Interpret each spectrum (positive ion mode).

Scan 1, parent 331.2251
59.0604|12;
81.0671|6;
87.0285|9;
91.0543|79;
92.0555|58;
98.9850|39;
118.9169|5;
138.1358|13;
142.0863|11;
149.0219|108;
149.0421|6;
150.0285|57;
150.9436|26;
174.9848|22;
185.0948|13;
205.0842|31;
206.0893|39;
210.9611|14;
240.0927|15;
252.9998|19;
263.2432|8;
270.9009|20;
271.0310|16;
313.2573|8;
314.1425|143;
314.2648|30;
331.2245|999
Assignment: By mass alone: 91.0543 C7H7+, 59.0604 C2H7N2+. Commonly read as 91.0543 (benzyl or tropylium), though other structures fit. No formula scored well. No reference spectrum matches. RT = 1.7 min

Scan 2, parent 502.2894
88.1118|13;
164.0017|14;
176.9957|21;
195.0101|22;
291.2313|18;
339.2870|96 = C19H40NaO3+;
359.2057|33;
405.3547|23;
422.3818|20;
441.2378|118 = C21H39NaO6P+ (loss of C2H7NO);
442.2327|24 = C20H38NNaO6P+ (loss of C3H8O);
443.2482|65;
459.2494|515 = C21H41NaO7P+ (loss of C2H5N);
461.2283|26;
467.3419|27;
484.2771|25;
485.2664|25 = C23H43NaO7P+ (loss of NH3);
485.3083|51;
485.3525|64;
500.6810|28;
502.2922|999 = C23H46NNaO7P+ precursor
Assignment: Likely formula C23H46NO7P ([M+Na]+, ion C23H46NNaO7P+). Class: Glycerophospholipids. RT = 1.9 min

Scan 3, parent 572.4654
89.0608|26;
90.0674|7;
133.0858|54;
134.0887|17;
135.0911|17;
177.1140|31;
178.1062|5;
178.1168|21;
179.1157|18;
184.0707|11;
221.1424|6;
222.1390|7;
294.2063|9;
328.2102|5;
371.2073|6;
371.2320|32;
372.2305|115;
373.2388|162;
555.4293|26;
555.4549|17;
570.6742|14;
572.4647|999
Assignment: By mass alone: 135.0911 C8H11N2+, 89.0608 C4H9O2+. Commonly read as 89.0608 (polyethylene glycol unit), though other structures fit. No formula scored well. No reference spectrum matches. RT = 1.9 min

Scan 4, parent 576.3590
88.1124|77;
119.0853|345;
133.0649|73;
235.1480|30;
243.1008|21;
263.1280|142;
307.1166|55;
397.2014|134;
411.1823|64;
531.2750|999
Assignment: By mass alone: 119.0853 C9H11+, 88.1124 C5H14N+. No formula scored well. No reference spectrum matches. RT = 2.1 min

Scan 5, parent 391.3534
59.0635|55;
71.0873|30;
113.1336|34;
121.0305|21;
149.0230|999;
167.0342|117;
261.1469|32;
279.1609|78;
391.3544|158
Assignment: Ion formula C21H47N2O4+; adduct and structure open. This ion alone may not settle the call. RT = 2.2 min

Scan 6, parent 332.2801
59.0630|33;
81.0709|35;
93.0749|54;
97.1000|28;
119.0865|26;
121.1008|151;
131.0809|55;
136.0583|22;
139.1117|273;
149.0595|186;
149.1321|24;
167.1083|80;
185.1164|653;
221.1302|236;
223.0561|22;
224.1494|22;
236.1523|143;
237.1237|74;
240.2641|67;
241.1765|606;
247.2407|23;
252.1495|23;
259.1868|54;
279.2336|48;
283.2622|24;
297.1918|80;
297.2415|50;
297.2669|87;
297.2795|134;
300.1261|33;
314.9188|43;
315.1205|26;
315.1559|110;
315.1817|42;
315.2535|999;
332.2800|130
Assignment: Best ion formula, uncertain: C18H38NO4+. This ion alone may not settle the call. RT = 2.4 min

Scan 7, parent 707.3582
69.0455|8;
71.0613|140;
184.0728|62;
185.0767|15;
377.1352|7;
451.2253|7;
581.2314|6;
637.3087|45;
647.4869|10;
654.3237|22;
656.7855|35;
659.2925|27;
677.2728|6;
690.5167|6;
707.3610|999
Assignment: By mass alone: 71.0613 C3H7N2+, 69.0455 C3H5N2+. No formula scored well. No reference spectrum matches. RT = 2.6 min

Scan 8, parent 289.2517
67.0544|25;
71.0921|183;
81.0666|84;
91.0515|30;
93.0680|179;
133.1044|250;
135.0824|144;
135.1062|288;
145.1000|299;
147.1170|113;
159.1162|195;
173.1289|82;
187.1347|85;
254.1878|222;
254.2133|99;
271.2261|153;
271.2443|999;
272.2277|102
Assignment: By mass alone: 159.1162 C12H15+, 147.1170 C11H15+. No formula scored well. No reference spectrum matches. RT = 2.8 min

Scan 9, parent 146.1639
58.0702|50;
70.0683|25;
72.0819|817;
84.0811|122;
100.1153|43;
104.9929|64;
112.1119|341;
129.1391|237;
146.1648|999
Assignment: By mass alone: 129.1391 C7H17N2+. No formula scored well. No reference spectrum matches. RT = 3.0 min

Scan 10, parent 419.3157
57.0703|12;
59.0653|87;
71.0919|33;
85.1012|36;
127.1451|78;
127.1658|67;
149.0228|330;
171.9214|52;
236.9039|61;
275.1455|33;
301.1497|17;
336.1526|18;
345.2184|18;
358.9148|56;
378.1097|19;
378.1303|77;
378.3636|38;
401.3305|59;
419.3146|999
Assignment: Likely formula C26H42O4 ([M+H]+, ion C26H43O4+). RT = 3.0 min

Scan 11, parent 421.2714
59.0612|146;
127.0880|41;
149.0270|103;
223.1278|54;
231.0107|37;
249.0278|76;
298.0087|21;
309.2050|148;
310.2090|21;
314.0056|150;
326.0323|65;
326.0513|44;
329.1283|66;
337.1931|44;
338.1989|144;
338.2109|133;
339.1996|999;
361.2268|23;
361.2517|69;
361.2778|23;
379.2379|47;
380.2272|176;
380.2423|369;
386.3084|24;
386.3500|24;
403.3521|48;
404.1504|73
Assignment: Ion formula C23H42KO4+; adduct and structure open. This ion alone may not settle the call. RT = 3.3 min

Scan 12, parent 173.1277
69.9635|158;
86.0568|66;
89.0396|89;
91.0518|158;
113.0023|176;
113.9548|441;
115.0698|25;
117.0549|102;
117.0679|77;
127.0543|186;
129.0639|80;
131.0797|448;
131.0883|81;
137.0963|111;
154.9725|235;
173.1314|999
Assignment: Losses from the precursor: C3H6 to 131.0797. No formula scored well. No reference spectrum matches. RT = 3.3 min

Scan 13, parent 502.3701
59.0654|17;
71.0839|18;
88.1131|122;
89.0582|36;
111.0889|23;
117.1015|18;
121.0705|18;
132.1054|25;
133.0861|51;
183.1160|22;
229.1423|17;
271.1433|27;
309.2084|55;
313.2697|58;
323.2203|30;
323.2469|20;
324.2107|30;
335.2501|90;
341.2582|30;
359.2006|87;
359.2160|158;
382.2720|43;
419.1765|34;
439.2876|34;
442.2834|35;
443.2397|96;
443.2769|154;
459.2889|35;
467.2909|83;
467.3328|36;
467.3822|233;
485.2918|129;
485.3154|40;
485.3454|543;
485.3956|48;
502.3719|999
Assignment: Losses from the precursor: NH3 to 485.3454. By mass alone: 88.1131 C5H14N+. No formula scored well. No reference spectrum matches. RT = 3.4 min

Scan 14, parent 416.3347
88.1096|47;
109.0994|26;
111.0428|23;
117.0536|140;
120.0857|28;
121.1015|53 = C9H13+;
129.0507|57;
265.2449|47;
335.2931|26;
339.2874|410;
355.9865|47;
356.2449|61;
371.3275|48;
381.2999|999 = C23H41O4+ (loss of H2O + NH3);
381.3444|119;
398.2880|29;
399.2181|50;
399.2874|36;
399.3149|96;
399.3361|156;
416.3298|109
Assignment: Best ion formula, uncertain: C23H46NO5+. RT = 3.4 min

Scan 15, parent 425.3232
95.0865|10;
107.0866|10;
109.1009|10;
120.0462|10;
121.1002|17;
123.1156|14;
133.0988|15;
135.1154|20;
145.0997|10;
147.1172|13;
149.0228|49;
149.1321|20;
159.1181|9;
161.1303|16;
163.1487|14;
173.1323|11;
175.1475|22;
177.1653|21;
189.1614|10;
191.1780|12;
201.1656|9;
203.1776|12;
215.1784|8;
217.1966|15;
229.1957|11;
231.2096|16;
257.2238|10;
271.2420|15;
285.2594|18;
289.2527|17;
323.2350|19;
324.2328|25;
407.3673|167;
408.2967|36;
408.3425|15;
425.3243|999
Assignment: Best ion formula, uncertain: C23H46NaO5+. This ion alone may not settle the call. RT = 3.5 min

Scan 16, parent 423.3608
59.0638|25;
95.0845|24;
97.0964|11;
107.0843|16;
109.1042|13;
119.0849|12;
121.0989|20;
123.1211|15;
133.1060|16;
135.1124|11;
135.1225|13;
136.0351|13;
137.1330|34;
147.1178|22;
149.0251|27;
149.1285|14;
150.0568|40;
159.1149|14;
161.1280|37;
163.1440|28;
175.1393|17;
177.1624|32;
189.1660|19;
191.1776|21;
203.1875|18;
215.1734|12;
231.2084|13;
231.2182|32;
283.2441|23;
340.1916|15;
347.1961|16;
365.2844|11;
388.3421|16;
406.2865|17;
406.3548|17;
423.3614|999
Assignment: Best ion formula, uncertain: C30H47O+. Possibly formed in the source. RT = 3.8 min

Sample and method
Species: Homo sapiens
Dose: 200 µM oleate for 24 h
Treatment: BSA-oleate
Material: HuH-7_Lok liver cell line cells
Medium: delipidated serum DMEM
Strain: HuH-7_Lok
Genotype: PPP1R3B knockdown (shRNA)
Data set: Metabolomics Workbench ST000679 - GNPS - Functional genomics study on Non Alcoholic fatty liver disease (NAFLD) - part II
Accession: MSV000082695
